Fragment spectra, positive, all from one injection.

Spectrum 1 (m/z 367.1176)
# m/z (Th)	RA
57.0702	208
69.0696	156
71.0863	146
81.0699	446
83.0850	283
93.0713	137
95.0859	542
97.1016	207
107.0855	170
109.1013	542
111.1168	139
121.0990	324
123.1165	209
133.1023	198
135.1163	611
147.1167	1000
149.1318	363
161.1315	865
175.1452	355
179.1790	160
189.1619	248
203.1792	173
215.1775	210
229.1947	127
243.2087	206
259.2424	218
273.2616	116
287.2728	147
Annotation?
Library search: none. No formula scored well. By mass alone: 161.1315 C12H17+, 149.1318 C11H17+, 147.1167 C11H15+, 135.1163 C10H15+, 123.1165 C9H15+, 111.1168 C8H15+, 109.1013 C8H13+, 107.0855 C8H11+, 97.1016 C7H13+, 95.0859 C7H11+, 83.0850 C6H11+, 81.0699 C6H9+, 71.0863 C5H11+, 69.0696 C5H9+, 57.0702 C4H9+. tR 1413 s.

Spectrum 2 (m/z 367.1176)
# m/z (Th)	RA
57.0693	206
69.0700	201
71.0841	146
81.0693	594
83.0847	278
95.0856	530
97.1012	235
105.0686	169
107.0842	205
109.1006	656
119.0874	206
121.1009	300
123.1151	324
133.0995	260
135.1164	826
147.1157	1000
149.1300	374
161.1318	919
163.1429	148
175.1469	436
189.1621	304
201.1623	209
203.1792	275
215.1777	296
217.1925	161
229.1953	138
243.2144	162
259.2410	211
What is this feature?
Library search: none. Ranked ion formulas (unconfirmed): C22H23OS2+ 0.12. By mass alone: 163.1429 C7H19N2O2+, 161.1318 C12H17+, 147.1157 C11H15+, 135.1164 C10H15+, 121.1009 C9H13+, 109.1006 C8H13+, 97.1012 C7H13+, 95.0856 C7H11+, 83.0847 C6H11+, 81.0693 C6H9+, 69.0700 C5H9+, 57.0693 C4H9+. tR 1417 s.

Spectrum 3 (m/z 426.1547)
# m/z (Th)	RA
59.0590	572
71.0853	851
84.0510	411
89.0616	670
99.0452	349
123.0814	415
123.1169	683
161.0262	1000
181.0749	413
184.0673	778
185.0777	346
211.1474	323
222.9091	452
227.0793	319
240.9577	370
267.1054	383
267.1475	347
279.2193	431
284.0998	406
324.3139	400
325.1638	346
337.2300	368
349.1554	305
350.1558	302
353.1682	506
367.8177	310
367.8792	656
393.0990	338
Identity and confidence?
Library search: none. No formula scored well. By mass alone: 123.1169 C9H15+, 71.0853 C5H11+. tR 1419 s.

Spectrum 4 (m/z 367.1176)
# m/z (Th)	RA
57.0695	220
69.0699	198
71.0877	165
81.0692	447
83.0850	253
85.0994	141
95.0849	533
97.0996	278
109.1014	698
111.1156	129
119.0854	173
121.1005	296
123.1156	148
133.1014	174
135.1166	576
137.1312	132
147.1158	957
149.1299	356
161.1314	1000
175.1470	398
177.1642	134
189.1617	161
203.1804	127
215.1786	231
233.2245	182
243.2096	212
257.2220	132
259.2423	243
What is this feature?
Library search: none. Ranked ion formulas (unconfirmed): C21H19O6+ 0.63. Top candidate: [M+H]+ of C21H18O6. If C21H19O6+: peaks explained: 133.1014 C10H13+, 121.1005 C9H13+, 119.0854 C9H11+, 95.0849 C7H11+, 83.0850 C6H11+, 81.0692 C6H9+, 69.0699 C5H9+, 57.0695 C4H9+. tR 1420 s.

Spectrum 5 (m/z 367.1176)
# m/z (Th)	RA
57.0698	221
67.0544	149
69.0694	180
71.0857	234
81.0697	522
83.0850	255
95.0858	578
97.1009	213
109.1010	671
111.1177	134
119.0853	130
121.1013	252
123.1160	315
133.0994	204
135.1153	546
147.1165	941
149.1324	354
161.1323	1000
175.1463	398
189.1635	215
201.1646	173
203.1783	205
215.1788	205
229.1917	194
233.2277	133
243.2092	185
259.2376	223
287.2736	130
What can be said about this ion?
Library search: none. No formula scored well. By mass alone: 161.1323 C12H17+, 149.1324 C11H17+, 147.1165 C11H15+, 123.1160 C9H15+, 121.1013 C9H13+, 119.0853 C9H11+, 109.1010 C8H13+, 97.1009 C7H13+, 95.0858 C7H11+, 83.0850 C6H11+, 81.0697 C6H9+, 71.0857 C5H11+, 69.0694 C5H9+, 67.0544 C5H7+, 57.0698 C4H9+. tR 1424 s.

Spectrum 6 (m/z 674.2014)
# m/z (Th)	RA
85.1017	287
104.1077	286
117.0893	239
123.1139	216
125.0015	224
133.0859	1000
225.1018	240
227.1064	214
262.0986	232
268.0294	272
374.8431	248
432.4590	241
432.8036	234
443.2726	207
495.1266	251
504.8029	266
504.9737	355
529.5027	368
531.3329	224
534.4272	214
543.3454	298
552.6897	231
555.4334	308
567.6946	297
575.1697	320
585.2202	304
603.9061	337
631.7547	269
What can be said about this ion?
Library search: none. No formula scored well. By mass alone: 133.0859 C6H13O3+, 104.1077 C5H14NO+, 85.1017 C6H13+. tR 1425 s.

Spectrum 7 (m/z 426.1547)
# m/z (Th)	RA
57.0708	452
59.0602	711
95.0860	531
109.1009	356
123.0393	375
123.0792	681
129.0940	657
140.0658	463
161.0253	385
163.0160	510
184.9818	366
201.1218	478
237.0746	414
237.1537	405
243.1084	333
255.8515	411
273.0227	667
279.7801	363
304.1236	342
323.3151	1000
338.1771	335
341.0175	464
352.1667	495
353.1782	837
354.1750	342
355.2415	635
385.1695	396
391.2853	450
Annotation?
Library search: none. No formula scored well. By mass alone: 109.1009 C8H13+, 95.0860 C7H11+, 59.0602 C2H7N2+. tR 1426 s.

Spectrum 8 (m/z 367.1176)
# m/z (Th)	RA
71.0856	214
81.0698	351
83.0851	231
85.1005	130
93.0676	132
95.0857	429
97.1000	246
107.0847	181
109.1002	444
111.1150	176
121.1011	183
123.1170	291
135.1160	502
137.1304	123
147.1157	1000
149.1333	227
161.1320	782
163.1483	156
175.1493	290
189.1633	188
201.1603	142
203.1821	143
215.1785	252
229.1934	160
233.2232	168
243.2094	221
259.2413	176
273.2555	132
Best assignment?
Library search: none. No formula scored well. By mass alone: 163.1483 C12H19+, 161.1320 C12H17+, 147.1157 C11H15+, 135.1160 C10H15+, 123.1170 C9H15+, 121.1011 C9H13+, 109.1002 C8H13+, 107.0847 C8H11+, 97.1000 C7H13+, 95.0857 C7H11+, 85.1005 C6H13+, 83.0851 C6H11+, 81.0698 C6H9+, 71.0856 C5H11+. tR 1427 s.

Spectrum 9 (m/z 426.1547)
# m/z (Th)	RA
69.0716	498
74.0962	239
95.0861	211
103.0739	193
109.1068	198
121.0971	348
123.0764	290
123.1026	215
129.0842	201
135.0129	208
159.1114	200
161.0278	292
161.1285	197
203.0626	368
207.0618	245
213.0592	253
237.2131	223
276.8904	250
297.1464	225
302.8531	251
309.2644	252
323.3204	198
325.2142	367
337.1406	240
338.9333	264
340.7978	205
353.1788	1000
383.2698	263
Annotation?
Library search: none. No formula scored well. By mass alone: 95.0861 C7H11+, 74.0962 C4H12N+. tR 1430 s.

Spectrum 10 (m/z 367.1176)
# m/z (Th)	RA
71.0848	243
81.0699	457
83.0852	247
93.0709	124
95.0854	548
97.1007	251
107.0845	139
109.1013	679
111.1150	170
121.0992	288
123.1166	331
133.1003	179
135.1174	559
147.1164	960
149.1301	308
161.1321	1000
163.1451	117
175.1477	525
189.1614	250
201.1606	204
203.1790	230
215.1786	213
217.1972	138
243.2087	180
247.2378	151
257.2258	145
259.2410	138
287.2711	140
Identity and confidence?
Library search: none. No formula scored well. By mass alone: 161.1321 C12H17+, 147.1164 C11H15+, 135.1174 C10H15+, 133.1003 C10H13+, 123.1166 C9H15+, 109.1013 C8H13+, 107.0845 C8H11+, 97.1007 C7H13+, 95.0854 C7H11+, 83.0852 C6H11+, 81.0699 C6H9+, 71.0848 C5H11+. tR 1431 s.

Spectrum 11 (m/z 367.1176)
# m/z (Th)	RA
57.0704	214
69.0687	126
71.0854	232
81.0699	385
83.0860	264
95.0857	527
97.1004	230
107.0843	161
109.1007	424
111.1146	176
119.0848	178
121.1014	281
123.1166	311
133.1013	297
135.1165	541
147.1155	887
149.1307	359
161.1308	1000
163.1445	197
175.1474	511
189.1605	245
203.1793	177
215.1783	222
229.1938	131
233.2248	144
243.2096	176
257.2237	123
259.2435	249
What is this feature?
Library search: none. No formula scored well. By mass alone: 135.1165 C10H15+, 133.1013 C10H13+, 123.1166 C9H15+, 121.1014 C9H13+, 119.0848 C9H11+, 109.1007 C8H13+, 97.1004 C7H13+, 95.0857 C7H11+, 83.0860 C6H11+, 81.0699 C6H9+, 71.0854 C5H11+, 69.0687 C5H9+, 57.0704 C4H9+. tR 1438 s.

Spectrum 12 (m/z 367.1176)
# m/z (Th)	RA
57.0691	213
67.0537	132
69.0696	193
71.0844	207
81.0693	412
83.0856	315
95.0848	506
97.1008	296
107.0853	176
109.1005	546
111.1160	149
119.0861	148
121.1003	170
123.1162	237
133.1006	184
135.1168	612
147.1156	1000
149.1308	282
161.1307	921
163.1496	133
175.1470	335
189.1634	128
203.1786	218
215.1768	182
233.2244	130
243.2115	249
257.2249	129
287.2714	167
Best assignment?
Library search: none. No formula scored well. By mass alone: 147.1156 C11H15+, 135.1168 C10H15+, 133.1006 C10H13+, 123.1162 C9H15+, 121.1003 C9H13+, 119.0861 C9H11+, 111.1160 C8H15+, 109.1005 C8H13+, 107.0853 C8H11+, 97.1008 C7H13+, 95.0848 C7H11+, 83.0856 C6H11+, 81.0693 C6H9+, 71.0844 C5H11+, 69.0696 C5H9+, 67.0537 C5H7+, 57.0691 C4H9+. tR 1441 s.

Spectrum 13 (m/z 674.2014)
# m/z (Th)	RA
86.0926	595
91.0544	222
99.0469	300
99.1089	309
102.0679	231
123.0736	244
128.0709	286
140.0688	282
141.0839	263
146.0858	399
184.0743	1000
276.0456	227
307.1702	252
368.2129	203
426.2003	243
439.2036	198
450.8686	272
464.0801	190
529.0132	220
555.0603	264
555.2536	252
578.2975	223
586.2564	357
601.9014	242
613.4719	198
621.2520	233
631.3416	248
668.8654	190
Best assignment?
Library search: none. No formula scored well. By mass alone: 128.0709 C6H10NO2+, 91.0544 C7H7+. tR 1443 s.

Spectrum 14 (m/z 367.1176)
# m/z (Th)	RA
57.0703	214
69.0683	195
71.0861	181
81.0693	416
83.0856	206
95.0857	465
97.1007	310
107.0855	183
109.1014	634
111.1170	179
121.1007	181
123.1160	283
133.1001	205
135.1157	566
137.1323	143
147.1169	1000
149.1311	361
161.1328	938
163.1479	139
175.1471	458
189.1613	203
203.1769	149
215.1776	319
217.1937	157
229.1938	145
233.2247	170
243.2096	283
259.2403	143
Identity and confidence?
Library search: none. Ranked ion formulas (unconfirmed): C21H19O6+ 0.73; C13H23N2O8S+ 0.13. If C21H19O6+: fragment formulas: 133.1001 C10H13+, 121.1007 C9H13+, 107.0855 C8H11+, 95.0857 C7H11+, 83.0856 C6H11+, 81.0693 C6H9+, 71.0861 C5H11+, 57.0703 C4H9+. tR 1445 s.

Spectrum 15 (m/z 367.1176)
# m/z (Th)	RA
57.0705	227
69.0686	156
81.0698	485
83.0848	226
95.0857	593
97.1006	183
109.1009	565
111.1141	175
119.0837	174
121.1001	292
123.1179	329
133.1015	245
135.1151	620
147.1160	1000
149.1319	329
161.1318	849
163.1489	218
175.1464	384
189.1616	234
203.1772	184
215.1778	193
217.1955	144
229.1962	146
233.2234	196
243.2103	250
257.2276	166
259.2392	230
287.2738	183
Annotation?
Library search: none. No formula scored well. By mass alone: 161.1318 C12H17+, 149.1319 C11H17+, 147.1160 C11H15+, 133.1015 C10H13+, 121.1001 C9H13+, 109.1009 C8H13+, 97.1006 C7H13+, 95.0857 C7H11+, 83.0848 C6H11+, 81.0698 C6H9+, 57.0705 C4H9+. tR 1448 s.

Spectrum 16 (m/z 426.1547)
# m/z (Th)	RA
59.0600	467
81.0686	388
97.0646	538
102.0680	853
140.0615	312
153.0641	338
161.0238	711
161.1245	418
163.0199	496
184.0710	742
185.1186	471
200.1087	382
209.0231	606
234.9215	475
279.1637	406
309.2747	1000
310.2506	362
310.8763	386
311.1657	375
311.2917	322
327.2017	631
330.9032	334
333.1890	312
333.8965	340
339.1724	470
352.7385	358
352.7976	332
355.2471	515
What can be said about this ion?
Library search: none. No formula scored well. By mass alone: 59.0600 C2H7N2+. tR 1451 s.

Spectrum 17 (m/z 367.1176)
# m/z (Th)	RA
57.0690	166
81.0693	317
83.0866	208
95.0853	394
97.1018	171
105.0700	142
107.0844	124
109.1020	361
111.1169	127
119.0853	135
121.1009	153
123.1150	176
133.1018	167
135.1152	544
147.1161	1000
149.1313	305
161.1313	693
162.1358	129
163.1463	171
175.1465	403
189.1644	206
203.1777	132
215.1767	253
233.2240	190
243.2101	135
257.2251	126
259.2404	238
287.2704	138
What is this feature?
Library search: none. No formula scored well. By mass alone: 161.1313 C12H17+, 149.1313 C11H17+, 147.1161 C11H15+, 133.1018 C10H13+, 121.1009 C9H13+, 119.0853 C9H11+, 111.1169 C8H15+, 107.0844 C8H11+, 105.0700 C8H9+, 97.1018 C7H13+, 95.0853 C7H11+, 81.0693 C6H9+, 57.0690 C4H9+. tR 1452 s.

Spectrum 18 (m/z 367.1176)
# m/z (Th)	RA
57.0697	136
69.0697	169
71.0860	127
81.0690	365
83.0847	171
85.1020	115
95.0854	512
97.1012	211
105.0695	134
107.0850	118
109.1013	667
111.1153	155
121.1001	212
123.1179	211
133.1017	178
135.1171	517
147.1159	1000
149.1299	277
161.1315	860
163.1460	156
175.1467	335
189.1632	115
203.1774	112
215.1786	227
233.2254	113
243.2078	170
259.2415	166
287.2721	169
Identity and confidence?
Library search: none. Ranked ion formulas (unconfirmed): C21H19O6+ 0.64. If C21H19O6+: main product ions: 133.1017 C10H13+, 121.1001 C9H13+, 107.0850 C8H11+, 105.0695 C8H9+, 95.0854 C7H11+, 83.0847 C6H11+, 81.0690 C6H9+, 71.0860 C5H11+, 69.0697 C5H9+, 57.0697 C4H9+. tR 1455 s.

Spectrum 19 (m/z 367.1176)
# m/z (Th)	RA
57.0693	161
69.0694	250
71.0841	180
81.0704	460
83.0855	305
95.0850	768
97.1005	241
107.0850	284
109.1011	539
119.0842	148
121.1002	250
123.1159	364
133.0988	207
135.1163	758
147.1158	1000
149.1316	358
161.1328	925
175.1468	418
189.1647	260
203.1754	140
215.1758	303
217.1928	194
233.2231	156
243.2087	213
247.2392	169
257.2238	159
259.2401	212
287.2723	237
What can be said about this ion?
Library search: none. Ranked ion formulas (unconfirmed): C21H19O6+ 0.67. If C21H19O6+: assigned ions: 121.1002 C9H13+, 119.0842 C9H11+, 107.0850 C8H11+, 95.0850 C7H11+, 83.0855 C6H11+, 81.0704 C6H9+, 69.0694 C5H9+, 57.0693 C4H9+. tR 1459 s.

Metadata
Organism: Homo sapiens
Acquired on: 6520 Quadrupole Time-of-Flight LC/MS
Study design: In vitro metabolism of curcumin by human liver microsomes, analysed by LC-MS to detect curcumin metabolites.
Preparation in this study: Curcumin incubated with human liver microsomes in vitro; analysed by LC-QTOF MS on an Agilent 6520.
Treatment: curcumin
Material: human liver microsomes
Setting: in vitro incubation
Data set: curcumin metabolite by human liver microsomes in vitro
